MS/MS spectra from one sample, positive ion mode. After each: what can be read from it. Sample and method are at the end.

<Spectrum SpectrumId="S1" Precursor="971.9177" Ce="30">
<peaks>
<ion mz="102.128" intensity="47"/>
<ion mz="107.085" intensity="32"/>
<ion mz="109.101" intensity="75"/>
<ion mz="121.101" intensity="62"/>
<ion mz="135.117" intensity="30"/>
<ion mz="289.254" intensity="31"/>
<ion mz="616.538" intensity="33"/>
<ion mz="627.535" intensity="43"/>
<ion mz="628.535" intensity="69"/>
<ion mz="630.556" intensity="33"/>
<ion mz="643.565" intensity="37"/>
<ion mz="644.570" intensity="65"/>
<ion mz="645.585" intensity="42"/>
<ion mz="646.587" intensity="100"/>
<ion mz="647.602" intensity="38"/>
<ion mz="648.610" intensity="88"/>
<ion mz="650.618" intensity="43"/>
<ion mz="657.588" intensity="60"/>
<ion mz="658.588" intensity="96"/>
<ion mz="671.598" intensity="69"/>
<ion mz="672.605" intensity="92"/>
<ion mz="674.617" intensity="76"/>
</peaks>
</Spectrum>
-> Fragments with one fitting formula: 121.101 C9H13+, 109.101 C8H13+, 107.085 C8H11+, 102.128 C6H16N+. The spectrum may be mixed. It comes off at 21.4 min.

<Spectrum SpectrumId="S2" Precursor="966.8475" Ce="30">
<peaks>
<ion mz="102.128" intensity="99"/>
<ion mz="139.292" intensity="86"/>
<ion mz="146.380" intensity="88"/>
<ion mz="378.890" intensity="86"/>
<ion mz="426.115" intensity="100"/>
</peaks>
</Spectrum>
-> Best ion formula, uncertain: C62H112NO6+. Some main peaks are unassigned, so the spectrum may be mixed. It comes off at 21.4 min.

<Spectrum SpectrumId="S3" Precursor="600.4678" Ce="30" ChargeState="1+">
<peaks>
<ion mz="80.086" intensity="12"/>
<ion mz="89.059" intensity="92" ann="C4H9O2+"/>
<ion mz="133.086" intensity="100" ann="C6H13O3+"/>
<ion mz="135.018" intensity="14"/>
<ion mz="177.113" intensity="21"/>
<ion mz="415.253" intensity="15" ann="C18H39O10+"/>
</peaks>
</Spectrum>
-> [M+NH4]+ of C30H62O10; probably Polidocanol, CCCCCCCCCCCCOCCOCCOCCOCCOCCOCCOCCOCCOCCO or a near isomer. Estimated probability 0.71. It comes off at 21.4 min.
Candidates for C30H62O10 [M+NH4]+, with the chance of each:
  Polidocanol, CCCCCCCCCCCCOCCOCCOCCOCCOCCOCCOCCOCCOCCO 71%
  something else 29%

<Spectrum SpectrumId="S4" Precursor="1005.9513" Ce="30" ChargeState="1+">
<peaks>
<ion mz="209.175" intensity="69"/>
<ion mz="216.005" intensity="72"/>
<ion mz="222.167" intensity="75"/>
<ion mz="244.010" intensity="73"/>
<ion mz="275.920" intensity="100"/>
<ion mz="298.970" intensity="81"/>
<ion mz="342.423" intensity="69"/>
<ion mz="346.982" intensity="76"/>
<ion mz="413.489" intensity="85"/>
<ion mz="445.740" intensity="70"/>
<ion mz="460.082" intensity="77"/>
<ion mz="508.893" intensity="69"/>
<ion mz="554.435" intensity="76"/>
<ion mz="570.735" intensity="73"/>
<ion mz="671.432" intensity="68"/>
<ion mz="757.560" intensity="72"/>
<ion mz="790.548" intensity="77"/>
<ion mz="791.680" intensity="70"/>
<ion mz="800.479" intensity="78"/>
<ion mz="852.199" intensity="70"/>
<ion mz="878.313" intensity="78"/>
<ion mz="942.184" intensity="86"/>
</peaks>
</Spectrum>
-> Best ion formula, uncertain: C63H125N2O6+. Another ion of the same compound would help confirm this. Some main peaks are unassigned, so the spectrum may be mixed. It comes off at 21.4 min.

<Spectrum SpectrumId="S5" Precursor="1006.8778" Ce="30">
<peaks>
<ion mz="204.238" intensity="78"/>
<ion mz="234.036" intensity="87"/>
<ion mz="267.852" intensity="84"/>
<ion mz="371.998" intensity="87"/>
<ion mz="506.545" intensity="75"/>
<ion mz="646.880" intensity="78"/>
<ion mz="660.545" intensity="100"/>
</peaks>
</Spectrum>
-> Best ion formula, uncertain: C65H116NO6+. This scan alone may not settle the call. It comes off at 21.4 min.

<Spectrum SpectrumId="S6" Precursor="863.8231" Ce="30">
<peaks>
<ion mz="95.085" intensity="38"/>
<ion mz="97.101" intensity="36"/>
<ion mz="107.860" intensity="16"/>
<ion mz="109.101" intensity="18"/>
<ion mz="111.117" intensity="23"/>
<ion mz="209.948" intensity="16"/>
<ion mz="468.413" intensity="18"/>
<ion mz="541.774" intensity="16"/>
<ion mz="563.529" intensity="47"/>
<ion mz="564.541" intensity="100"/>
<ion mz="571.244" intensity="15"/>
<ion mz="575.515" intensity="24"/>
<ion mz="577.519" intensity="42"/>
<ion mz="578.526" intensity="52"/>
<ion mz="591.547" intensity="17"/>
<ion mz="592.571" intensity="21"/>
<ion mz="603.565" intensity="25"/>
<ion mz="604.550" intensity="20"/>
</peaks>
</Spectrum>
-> Best ion formula, uncertain: C55H108NO5+. The selected precursor is its M+1 isotope peak. It comes off at 21.4 min.

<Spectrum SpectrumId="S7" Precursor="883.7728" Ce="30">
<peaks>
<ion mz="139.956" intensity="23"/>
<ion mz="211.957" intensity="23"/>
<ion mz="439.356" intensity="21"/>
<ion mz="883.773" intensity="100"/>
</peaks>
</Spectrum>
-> Ion formula C55H104NaO6+; adduct and structure open. Another ion of the same compound would help confirm this. It comes off at 21.4 min.

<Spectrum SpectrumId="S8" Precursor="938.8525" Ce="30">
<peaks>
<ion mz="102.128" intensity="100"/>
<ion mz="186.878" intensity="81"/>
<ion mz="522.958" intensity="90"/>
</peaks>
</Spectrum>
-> Best ion formula, uncertain: C61H112NO5+. Another ion of the same compound would help confirm this. The spectrum may be mixed. It comes off at 21.4 min.

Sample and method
Sample origin: Caenorhabditis elegans
Acquired on: Thermo Orbitrap ID-X Tribrid
Study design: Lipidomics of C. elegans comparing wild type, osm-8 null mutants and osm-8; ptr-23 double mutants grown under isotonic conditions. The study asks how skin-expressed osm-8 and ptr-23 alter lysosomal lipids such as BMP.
Sample metadata: genotype: wild type; method: positive mode lipidomics, C18; material: whole worms (day 1 adults); medium: NGM plates with OP50, 51 mM NaCl; time: day 1 adult
Dataset: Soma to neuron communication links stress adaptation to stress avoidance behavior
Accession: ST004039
